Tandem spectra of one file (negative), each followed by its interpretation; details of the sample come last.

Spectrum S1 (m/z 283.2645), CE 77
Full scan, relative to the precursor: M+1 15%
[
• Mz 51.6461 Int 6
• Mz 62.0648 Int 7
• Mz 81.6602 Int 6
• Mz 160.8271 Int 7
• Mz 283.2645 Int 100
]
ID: The ion is C18H35O2-. This scan alone may not settle the call. Retention 0.1 min.

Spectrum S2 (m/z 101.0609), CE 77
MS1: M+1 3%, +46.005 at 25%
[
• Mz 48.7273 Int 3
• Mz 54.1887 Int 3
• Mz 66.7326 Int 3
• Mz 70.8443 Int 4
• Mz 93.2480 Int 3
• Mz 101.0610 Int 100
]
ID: The ion is C5H9O2-. This scan alone may not settle the call. Retention 0.2 min.

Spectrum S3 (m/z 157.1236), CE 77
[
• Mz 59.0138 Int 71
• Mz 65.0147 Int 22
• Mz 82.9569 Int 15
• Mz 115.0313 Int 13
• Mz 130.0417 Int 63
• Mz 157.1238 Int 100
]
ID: Ion C9H17O2-, likely [M-H]- of C9H18O2; structure open. The spectrum may be mixed. Retention 0.1 min.

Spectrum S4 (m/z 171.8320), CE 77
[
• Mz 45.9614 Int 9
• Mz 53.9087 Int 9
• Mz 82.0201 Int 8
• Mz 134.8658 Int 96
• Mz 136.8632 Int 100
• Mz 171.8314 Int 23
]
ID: Likely inorganic or metal-containing ion. Estimated probability 0.65. The spectrum may be mixed. Retention 0.1 min.

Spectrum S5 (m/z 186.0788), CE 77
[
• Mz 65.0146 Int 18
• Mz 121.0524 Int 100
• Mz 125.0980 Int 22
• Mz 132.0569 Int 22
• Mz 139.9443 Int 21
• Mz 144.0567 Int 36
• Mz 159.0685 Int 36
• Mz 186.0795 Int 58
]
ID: Ion C9H8N5-, likely [M-H]- of C9H9N5; structure open. This scan alone may not settle the call. Estimated probability 0.80. The spectrum may be mixed. Retention 0.1 min.
Peak formulas, by exact mass: 186.0795 C9H8N5- precursor; 159.0685 C8H7N4- (HCN lost); 144.0567 C8H6N3- (CH2N2 lost); 132.0569 C7H6N3- (C2H2N2 lost); 121.0524 C5H5N4- (C4H3N lost); 65.0146 C3HN2-

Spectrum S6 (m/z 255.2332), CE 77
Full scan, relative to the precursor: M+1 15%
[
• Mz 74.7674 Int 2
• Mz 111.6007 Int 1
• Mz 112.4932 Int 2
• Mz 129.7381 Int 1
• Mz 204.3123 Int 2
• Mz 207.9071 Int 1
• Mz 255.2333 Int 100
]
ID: The ion is C16H31O2-. This scan alone may not settle the call. Retention 0.2 min.

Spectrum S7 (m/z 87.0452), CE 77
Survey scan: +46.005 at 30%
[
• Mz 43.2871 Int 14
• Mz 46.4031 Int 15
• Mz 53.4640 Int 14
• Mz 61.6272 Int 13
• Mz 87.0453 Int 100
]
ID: Tentative composition C4H7O2-. This scan alone may not settle the call. Retention 0.1 min.

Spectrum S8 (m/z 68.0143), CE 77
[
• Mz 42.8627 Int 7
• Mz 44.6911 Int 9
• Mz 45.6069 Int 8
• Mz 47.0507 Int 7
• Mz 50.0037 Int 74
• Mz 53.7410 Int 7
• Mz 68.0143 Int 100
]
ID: Ion C3H2NO-, likely [M-H]- of C3H3NO; structure open. This scan alone may not settle the call. Estimated probability 0.91. Retention 0.2 min.
Peak formulas, by exact mass: 68.0143 C3H2NO- precursor; 50.0037 C3N- (H2O lost)

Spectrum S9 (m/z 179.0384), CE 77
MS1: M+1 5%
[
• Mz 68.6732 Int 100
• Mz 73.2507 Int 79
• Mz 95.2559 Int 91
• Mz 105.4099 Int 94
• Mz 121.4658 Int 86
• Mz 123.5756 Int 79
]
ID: Tentative composition C6H11O4S-. This scan alone may not settle the call. Some main peaks are unassigned, so the spectrum may be mixed. Retention 0.1 min.

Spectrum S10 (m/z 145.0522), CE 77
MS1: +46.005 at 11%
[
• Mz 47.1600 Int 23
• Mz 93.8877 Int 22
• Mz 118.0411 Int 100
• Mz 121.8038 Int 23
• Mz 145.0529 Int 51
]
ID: Ion C7H5N4-, likely [M-H]- of C7H6N4; structure open. This scan alone may not settle the call. Estimated probability 0.87. Retention 0.2 min.
Peak formulas, by exact mass: 145.0529 C7H5N4- precursor; 118.0411 C6H4N3- (HCN lost)

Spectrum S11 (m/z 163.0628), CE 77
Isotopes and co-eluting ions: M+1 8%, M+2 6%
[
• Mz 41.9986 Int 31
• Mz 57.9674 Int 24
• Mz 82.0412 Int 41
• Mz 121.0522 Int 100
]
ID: Ion C7H7N4O-, likely [M-H]- of C7H8N4O; structure open. Estimated probability 0.90. Retention 0.1 min.
Peak formulas, by exact mass: 121.0522 C5H5N4- (C2H2O lost); 82.0412 C3H4N3- (C4H3NO lost); 41.9986 CNO-

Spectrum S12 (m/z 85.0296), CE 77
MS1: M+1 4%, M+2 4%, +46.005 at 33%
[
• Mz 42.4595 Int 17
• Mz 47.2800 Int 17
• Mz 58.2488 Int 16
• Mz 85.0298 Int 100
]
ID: The ion is C4H5O2-. This scan alone may not settle the call. Retention 0.2 min.

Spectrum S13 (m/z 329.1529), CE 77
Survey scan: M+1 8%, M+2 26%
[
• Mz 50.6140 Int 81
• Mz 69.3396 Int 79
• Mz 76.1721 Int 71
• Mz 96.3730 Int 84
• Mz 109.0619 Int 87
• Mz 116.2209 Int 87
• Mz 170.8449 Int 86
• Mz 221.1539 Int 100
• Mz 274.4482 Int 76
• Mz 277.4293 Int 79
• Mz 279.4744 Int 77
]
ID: The ion is C17H26ClO4-. This ion alone may not settle the call. Some main peaks are unassigned, so the spectrum may be mixed. Retention 0.1 min.

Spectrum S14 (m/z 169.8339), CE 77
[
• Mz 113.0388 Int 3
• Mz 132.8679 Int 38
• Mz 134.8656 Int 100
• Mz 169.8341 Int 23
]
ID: Likely inorganic or metal-containing ion. This scan alone may not settle the call. Estimated probability 0.78. Retention 0.2 min.

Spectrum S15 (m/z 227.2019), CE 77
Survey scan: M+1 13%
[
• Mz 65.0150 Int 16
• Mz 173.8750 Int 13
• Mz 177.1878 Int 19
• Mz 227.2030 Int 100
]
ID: The ion is C14H27O2-. Retention 0.1 min.

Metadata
Species: Escherichia coli
Mass spectrometer: Thermo Orbitrap Exploris 240
Sample: material: bacterial cell pellet; treatment: untreated growth control; time: 2 h; strain: clinical isolate
Data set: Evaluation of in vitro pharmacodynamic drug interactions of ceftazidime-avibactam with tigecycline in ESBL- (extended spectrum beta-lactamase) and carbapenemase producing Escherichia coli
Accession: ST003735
